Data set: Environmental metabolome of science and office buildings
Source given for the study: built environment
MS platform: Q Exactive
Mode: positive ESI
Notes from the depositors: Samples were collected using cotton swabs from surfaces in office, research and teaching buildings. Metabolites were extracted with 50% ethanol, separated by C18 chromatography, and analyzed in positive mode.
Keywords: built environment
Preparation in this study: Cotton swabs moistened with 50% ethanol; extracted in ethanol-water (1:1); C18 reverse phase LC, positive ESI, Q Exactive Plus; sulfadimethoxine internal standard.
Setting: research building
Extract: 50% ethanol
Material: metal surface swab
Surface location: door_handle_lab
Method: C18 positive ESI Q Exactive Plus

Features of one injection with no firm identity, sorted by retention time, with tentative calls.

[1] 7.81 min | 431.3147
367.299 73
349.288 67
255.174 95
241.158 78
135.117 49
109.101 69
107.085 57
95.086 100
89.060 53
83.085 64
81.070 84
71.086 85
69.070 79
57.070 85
Ion C27H43O4+, likely [M+H]+ of C27H42O4; structure open. (p = 0.84).
Assigned peaks: 367.299: C26H39O+; 349.288: C26H37+; 255.174: C18H23O+; 241.158: C17H21O+; 135.117: C10H15+; 109.101: C8H13+; 107.085: C8H11+; 95.086: C7H11+; 83.085: C6H11+; 81.070: C6H9+; 71.086: C5H11+; 69.070: C5H9+; 57.070: C4H9+

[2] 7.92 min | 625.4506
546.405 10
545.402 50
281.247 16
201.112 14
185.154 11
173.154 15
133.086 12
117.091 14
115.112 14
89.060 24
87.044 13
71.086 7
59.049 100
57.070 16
By mass alone: 173.154 C10H21O2+, 133.086 C6H13O3+, 117.091 C6H13O2+, 115.112 C7H15O+, 89.060 C4H9O2+, 87.044 C4H7O2+, 71.086 C5H11+, 59.049 C3H7O+, 57.070 C4H9+. Commonly read as 89.060 (polyethylene glycol unit), though other structures fit. Candidate ion formulas, none certain: C32H65O11+ 0.40. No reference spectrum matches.

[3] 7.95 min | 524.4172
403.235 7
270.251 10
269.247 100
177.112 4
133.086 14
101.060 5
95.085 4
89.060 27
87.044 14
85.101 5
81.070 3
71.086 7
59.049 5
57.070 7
By mass alone: 133.086 C6H13O3+, 89.060 C4H9O2+, 87.044 C4H7O2+, 71.086 C5H11+, 59.049 C3H7O+, 57.070 C4H9+. Commonly read as 89.060 (polyethylene glycol unit), though other structures fit. No formula scored well. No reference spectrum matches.

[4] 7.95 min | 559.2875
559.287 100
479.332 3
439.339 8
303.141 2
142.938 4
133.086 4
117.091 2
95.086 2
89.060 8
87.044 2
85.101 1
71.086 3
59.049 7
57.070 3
Mass differences fit SO3 to 479.332. By mass alone: 133.086 C6H13O3+, 117.091 C6H13O2+, 95.086 C7H11+, 89.060 C4H9O2+, 87.044 C4H7O2+, 85.101 C6H13+, 71.086 C5H11+, 59.049 C3H7O+, 57.070 C4H9+. Commonly read as 133.086 (polyethylene glycol unit), 89.060 (polyethylene glycol unit), though other structures fit. No formula scored well. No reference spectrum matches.

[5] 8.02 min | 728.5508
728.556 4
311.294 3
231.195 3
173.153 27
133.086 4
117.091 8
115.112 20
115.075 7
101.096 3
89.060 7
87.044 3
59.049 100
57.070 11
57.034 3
By mass alone: 173.153 C10H21O2+, 117.091 C6H13O2+, 115.112 C7H15O+, 115.075 C6H11O2+, 89.060 C4H9O2+, 59.049 C3H7O+, 57.070 C4H9+. Candidate ion formulas, none certain: C37H78NO12+ 0.27. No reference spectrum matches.

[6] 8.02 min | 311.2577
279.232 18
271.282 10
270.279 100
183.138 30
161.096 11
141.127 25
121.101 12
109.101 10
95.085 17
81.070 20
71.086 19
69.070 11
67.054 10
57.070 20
Ion formula C19H35O3+; adduct and structure open. (p = 1.00).
Assigned peaks: 279.232: C18H31O2+; 183.138: C11H19O2+; 161.096: C11H13O+; 141.127: C9H17O+; 121.101: C9H13+; 109.101: C8H13+; 95.085: C7H11+; 81.070: C6H9+; 71.086: C5H11+; 69.070: C5H9+; 67.054: C5H7+; 57.070: C4H9+

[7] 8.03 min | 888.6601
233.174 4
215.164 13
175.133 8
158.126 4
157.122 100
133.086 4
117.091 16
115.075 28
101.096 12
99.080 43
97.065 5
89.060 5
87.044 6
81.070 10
Tentative composition C45H94NO15+. This ion alone may not settle the call. (p = 0.61).
Assigned peaks: 233.174: C12H25O4+; 215.164: C12H23O3+; 175.133: C9H19O3+; 157.122: C9H17O2+; 117.091: C6H13O2+; 115.075: C6H11O2+; 101.096: C6H13O+; 99.080: C6H11O+; 97.065: C6H9O+; 89.060: C4H9O2+; 87.044: C4H7O2+; 81.070: C6H9+

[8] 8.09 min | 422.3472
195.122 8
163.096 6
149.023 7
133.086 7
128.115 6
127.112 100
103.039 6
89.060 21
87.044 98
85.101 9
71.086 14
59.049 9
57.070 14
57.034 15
Ion C22H48NO6+, likely [M+NH4]+ of C22H44O6; structure open. (p = 0.89).
Assigned peaks: 195.122: C8H19O5+; 163.096: C7H15O4+; 127.112: C8H15O+; 103.039: C4H7O3+; 87.044: C4H7O2+; 85.101: C6H13+; 71.086: C5H11+; 59.049: C3H7O+; 57.070: C4H9+; 57.034: C3H5O+

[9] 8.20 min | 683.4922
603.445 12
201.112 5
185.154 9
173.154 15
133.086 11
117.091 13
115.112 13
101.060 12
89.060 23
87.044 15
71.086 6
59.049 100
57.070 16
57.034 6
By mass alone: 173.154 C10H21O2+, 133.086 C6H13O3+, 117.091 C6H13O2+, 115.112 C7H15O+, 101.060 C5H9O2+, 89.060 C4H9O2+, 87.044 C4H7O2+, 71.086 C5H11+, 59.049 C3H7O+, 57.070 C4H9+, 57.034 C3H5O+. Commonly read as 89.060 (polyethylene glycol unit), though other structures fit. Candidate ion formulas, none certain: C35H71O12+ 0.30. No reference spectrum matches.

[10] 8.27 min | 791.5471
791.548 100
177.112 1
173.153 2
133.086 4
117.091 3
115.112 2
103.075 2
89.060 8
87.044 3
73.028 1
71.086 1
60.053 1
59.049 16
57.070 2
By mass alone: 173.153 C10H21O2+, 133.086 C6H13O3+, 117.091 C6H13O2+, 115.112 C7H15O+, 103.075 C5H11O2+, 89.060 C4H9O2+, 87.044 C4H7O2+, 73.028 C3H5O2+, 71.086 C5H11+, 59.049 C3H7O+, 57.070 C4H9+. Commonly read as 133.086 (polyethylene glycol unit), 89.060 (polyethylene glycol unit), though other structures fit. No formula scored well. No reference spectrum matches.

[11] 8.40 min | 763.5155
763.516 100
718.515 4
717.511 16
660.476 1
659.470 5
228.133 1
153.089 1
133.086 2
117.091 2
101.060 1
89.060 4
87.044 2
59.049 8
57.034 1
Mass differences fit CH2O2 to 717.511. By mass alone: 133.086 C6H13O3+, 117.091 C6H13O2+, 101.060 C5H9O2+, 89.060 C4H9O2+, 87.044 C4H7O2+, 59.049 C3H7O+, 57.034 C3H5O+. Commonly read as 89.060 (polyethylene glycol unit), though other structures fit. No formula scored well. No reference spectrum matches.

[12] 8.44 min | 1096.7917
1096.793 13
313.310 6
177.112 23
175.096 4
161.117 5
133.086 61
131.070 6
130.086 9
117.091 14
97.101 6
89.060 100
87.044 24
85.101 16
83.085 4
[M+NH4]+ of C54H110O20; a weak lead is CCCCCCCCCCCCCCCCOCCOCCOCCOCCOCCOCCOCCOCCOCCOCCOCCOCCOCCOCCOCCOCCOCCOCCOCCO or something close to it. (p = 0.51).
Ranked candidates for C54H110O20 [M+NH4]+: CCCCCCCCCCCCCCCCOCCOCCOCCOCCOCCOCCOCCOCCOCCOCCOCCOCCOCCOCCOCCOCCOCCOCCOCCO: 36%; other: 64%
Assigned peaks: 1096.793: precursor; 313.310: C20H41O2+; 177.112: C8H17O4+; 175.096: C8H15O4+; 161.117: C8H17O3+; 133.086: C6H13O3+; 131.070: C6H11O3+; 117.091: C6H13O2+; 97.101: C7H13+; 89.060: C4H9O2+; 87.044: C4H7O2+; 85.101: C6H13+; 83.085: C6H11+

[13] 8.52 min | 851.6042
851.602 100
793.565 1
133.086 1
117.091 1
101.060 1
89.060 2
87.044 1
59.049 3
Tentative composition C43H88NaO14+. This ion alone may not settle the call. (p = 0.65).
Assigned peaks: 851.602: precursor; 133.086: C6H13O3+; 117.091: C6H13O2+; 101.060: C5H9O2+; 89.060: C4H9O2+; 87.044: C4H7O2+; 59.049: C3H7O+

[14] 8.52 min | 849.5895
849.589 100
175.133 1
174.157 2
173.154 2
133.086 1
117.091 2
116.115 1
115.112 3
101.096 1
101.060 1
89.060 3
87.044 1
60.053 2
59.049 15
By mass alone: 173.154 C10H21O2+, 133.086 C6H13O3+, 117.091 C6H13O2+, 115.112 C7H15O+, 101.096 C6H13O+, 101.060 C5H9O2+, 89.060 C4H9O2+, 87.044 C4H7O2+, 59.049 C3H7O+. Commonly read as 89.060 (polyethylene glycol unit), though other structures fit. No formula scored well. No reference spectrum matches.

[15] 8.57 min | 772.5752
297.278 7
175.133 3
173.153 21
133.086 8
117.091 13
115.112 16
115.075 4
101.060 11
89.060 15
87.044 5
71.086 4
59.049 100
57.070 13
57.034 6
By mass alone: 173.153 C10H21O2+, 133.086 C6H13O3+, 117.091 C6H13O2+, 115.112 C7H15O+, 101.060 C5H9O2+, 89.060 C4H9O2+, 87.044 C4H7O2+, 59.049 C3H7O+, 57.070 C4H9+, 57.034 C3H5O+. Commonly read as 89.060 (polyethylene glycol unit), though other structures fit. No formula scored well. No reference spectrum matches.

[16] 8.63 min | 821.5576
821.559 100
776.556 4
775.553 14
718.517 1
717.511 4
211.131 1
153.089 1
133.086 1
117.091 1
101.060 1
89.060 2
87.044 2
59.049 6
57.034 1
Mass differences fit CH2O2 to 775.553. By mass alone: 133.086 C6H13O3+, 117.091 C6H13O2+, 101.060 C5H9O2+, 89.060 C4H9O2+, 87.044 C4H7O2+, 59.049 C3H7O+, 57.034 C3H5O+. Commonly read as 89.060 (polyethylene glycol unit), though other structures fit. No formula scored well. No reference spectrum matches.

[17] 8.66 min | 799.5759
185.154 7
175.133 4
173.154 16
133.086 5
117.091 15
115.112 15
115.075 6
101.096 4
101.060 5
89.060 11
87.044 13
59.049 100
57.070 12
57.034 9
By mass alone: 173.154 C10H21O2+, 133.086 C6H13O3+, 117.091 C6H13O2+, 115.112 C7H15O+, 115.075 C6H11O2+, 101.060 C5H9O2+, 89.060 C4H9O2+, 87.044 C4H7O2+, 59.049 C3H7O+, 57.070 C4H9+, 57.034 C3H5O+. No formula scored well. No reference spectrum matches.

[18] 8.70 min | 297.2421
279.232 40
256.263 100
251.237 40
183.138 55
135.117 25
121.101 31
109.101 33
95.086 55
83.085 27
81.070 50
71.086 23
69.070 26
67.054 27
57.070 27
Ion formula C18H33O3+; adduct and structure open. (p = 1.00).
Assigned peaks: 279.232: C18H31O2+; 251.237: C17H31O+; 183.138: C11H19O2+; 135.117: C10H15+; 121.101: C9H13+; 109.101: C8H13+; 95.086: C7H11+; 83.085: C6H11+; 81.070: C6H9+; 71.086: C5H11+; 69.070: C5H9+; 67.054: C5H7+; 57.070: C4H9+

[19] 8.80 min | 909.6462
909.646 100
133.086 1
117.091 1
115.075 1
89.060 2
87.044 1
Ion C46H94NaO15+, likely [M+Na]+ of C46H94O15; structure open. This ion alone may not settle the call. (p = 0.73).
Assigned peaks: 909.646: precursor; 133.086: C6H13O3+; 117.091: C6H13O2+; 115.075: C6H11O2+; 89.060: C4H9O2+; 87.044: C4H7O2+

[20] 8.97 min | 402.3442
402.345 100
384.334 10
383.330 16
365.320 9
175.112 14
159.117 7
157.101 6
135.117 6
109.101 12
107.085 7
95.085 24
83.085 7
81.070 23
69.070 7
Ion formula C27H45O2+; adduct and structure open. The selected precursor is its M+1 isotope peak. (p = 0.90)

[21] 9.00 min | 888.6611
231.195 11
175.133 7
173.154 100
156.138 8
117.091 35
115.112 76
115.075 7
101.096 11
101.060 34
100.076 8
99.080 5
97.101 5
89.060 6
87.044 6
By mass alone: 173.154 C10H21O2+, 156.138 C9H18NO+, 117.091 C6H13O2+, 115.112 C7H15O+, 115.075 C6H11O2+, 101.096 C6H13O+, 101.060 C5H9O2+, 100.076 C5H10NO+, 99.080 C6H11O+, 97.101 C7H13+, 89.060 C4H9O2+, 87.044 C4H7O2+. No formula scored well. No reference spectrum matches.

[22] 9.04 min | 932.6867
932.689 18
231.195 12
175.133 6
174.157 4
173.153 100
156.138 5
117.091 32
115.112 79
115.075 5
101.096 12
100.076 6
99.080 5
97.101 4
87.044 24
By mass alone: 173.153 C10H21O2+, 156.138 C9H18NO+, 117.091 C6H13O2+, 115.112 C7H15O+, 101.096 C6H13O+, 100.076 C5H10NO+, 87.044 C4H7O2+. No formula scored well. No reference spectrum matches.

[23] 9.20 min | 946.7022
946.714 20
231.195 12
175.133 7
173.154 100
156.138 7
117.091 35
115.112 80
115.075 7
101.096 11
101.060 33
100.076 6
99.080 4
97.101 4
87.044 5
By mass alone: 173.154 C10H21O2+, 156.138 C9H18NO+, 117.091 C6H13O2+, 115.112 C7H15O+, 115.075 C6H11O2+, 101.096 C6H13O+, 101.060 C5H9O2+, 100.076 C5H10NO+, 87.044 C4H7O2+. No formula scored well. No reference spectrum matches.

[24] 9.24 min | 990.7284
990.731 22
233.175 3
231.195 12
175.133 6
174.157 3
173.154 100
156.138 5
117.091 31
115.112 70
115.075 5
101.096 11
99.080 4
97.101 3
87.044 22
By mass alone: 173.154 C10H21O2+, 156.138 C9H18NO+, 117.091 C6H13O2+, 115.112 C7H15O+, 115.075 C6H11O2+, 101.096 C6H13O+, 87.044 C4H7O2+. No formula scored well. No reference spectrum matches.

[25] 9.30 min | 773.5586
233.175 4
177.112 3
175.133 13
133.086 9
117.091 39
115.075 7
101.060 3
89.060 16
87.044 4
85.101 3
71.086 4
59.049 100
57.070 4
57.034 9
Tentatively CC(O)COC(C)COC(C)COC(C)COC(C)COC(C)COC(C)COC(C)COC(C)COC(C)COC(C)COC(C)COC(C)CO (C39H80O14, [M+H]+). Class: Organooxygen compounds. (p = 0.59).
Ranked candidates for C39H80O14 [M+H]+: CC(O)COC(C)COC(C)COC(C)COC(C)COC(C)COC(C)COC(C)COC(C)COC(C)COC(C)COC(C)COC(C)CO: 59%; other: 41%
Assigned peaks: 175.133: C9H19O3+; 133.086: C6H13O3+; 117.091: C6H13O2+; 115.075: C6H11O2+; 89.060: C4H9O2+; 71.086: C5H11+; 59.049: C3H7O+; 57.034: C3H5O+

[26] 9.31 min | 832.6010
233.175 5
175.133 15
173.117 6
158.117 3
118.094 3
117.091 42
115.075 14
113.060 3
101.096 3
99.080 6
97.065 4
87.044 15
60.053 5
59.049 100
By mass alone: 173.117 C9H17O3+, 117.091 C6H13O2+, 115.075 C6H11O2+, 99.080 C6H11O+, 87.044 C4H7O2+, 59.049 C3H7O+. No formula scored well. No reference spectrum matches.

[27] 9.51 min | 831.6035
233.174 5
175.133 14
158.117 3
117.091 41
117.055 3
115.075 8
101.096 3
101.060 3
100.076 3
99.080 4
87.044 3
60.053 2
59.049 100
Tentatively CC(O)COC(C)COC(C)COC(C)COC(C)COC(C)COC(C)COC(C)COC(C)COC(C)COC(C)COC(C)COC(C)COC(C)CO (C42H86O15, [M+H]+). Class: Organooxygen compounds. (p = 0.53).
Ranked candidates for C42H86O15 [M+H]+: CC(O)COC(C)COC(C)COC(C)COC(C)COC(C)COC(C)COC(C)COC(C)COC(C)COC(C)COC(C)COC(C)COC(C)CO: 53%; other: 47%
Assigned peaks: 233.174: C12H25O4+; 175.133: C9H19O3+; 117.091: C6H13O2+; 115.075: C6H11O2+; 59.049: C3H7O+

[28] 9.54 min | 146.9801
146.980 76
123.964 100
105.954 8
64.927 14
Reads as magnesium adduct ion (MgC2H4N2O2Cl+). (p = 0.69)

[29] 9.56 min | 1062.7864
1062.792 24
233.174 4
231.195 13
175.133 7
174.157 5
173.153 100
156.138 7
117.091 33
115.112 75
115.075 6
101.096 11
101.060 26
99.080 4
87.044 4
By mass alone: 173.153 C10H21O2+, 156.138 C9H18NO+, 117.091 C6H13O2+, 115.112 C7H15O+, 115.075 C6H11O2+, 101.096 C6H13O+, 101.060 C5H9O2+. No formula scored well. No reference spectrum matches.
